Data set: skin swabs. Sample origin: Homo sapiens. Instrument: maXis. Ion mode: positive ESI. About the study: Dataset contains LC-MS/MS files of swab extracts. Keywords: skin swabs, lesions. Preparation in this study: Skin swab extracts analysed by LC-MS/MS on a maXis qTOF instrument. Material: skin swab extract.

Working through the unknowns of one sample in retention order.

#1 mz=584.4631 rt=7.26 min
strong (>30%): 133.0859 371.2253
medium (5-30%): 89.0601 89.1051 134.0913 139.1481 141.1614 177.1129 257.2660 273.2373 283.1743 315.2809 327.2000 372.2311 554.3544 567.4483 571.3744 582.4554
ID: Low-mass fragments fit 139.1481 C10H19+, 89.0601 C4H9O2+. Possible markers: 89.0601 (polyethylene glycol unit).

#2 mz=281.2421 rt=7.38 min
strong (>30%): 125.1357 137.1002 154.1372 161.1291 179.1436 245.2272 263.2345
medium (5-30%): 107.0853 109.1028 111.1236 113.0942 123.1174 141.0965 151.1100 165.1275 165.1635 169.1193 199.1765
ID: Unassigned.

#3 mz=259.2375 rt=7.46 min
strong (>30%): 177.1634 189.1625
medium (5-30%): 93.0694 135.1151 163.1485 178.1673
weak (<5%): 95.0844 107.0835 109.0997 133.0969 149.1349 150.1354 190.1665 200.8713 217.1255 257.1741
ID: Candidate ion formulas, none certain: C14H31N2O2+ 0.09.

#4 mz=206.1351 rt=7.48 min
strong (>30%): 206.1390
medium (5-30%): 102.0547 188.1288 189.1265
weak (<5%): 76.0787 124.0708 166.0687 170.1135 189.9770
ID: Mass differences fit 2 H2O to 170.1135.

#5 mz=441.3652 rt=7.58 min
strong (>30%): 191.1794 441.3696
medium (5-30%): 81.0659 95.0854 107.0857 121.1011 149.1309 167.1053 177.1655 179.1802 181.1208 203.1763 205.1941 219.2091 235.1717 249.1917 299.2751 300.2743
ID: Candidate ion formulas, none certain: C25H49N2O4+ 0.26.

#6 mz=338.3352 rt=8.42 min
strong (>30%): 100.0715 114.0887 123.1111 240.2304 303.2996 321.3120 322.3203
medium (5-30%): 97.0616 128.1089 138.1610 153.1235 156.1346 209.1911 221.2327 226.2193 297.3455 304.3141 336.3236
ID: Mass differences fit H2O + NH3 to 303.2996.

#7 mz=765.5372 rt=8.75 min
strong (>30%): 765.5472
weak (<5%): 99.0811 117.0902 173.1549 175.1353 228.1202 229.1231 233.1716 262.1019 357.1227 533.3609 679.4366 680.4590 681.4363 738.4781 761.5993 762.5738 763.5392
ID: Best ion formula, uncertain: C42H79NaO8P+. This ion alone may not settle the call.

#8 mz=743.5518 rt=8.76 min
strong (>30%): 163.1111 [C11H15O+] 261.2195 [C18H29O+] 319.2603 [C21H35O2+]
medium (5-30%): 125.1297 149.1080 175.1311 [C9H19O3+] 185.1459 228.1187 251.1597 262.2267 263.2326 309.2205 319.3041 320.2655 377.2997 490.0496 543.5508 [C38H71O+] 740.5865
ID: Best ion formula, uncertain: C42H80O8P+. This ion alone may not settle the call. Confidence 0.64.

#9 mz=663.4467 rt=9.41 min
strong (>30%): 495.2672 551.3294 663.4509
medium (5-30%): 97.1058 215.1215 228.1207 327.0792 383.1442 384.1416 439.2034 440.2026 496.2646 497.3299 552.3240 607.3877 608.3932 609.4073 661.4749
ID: The ion is C42H64O4P+. A better scan would help confirm this.

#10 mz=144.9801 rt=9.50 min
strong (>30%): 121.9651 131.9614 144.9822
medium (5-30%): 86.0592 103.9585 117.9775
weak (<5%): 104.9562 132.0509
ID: Likely inorganic or metal-containing ion. Confidence 0.80.

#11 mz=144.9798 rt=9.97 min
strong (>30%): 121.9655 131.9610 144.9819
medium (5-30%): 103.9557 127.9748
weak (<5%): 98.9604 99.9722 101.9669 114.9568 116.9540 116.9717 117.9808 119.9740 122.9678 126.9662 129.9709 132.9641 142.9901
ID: Likely inorganic or metal-containing ion. Confidence 0.80.

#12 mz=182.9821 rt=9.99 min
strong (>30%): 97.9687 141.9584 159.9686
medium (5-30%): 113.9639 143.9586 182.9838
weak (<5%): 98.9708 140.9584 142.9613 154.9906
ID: Likely inorganic or metal-containing ion. Confidence 0.80.

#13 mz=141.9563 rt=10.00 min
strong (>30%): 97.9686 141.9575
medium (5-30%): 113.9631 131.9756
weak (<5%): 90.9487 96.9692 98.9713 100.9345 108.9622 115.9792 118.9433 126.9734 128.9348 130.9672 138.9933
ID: Likely inorganic or metal-containing ion. Confidence 0.80.
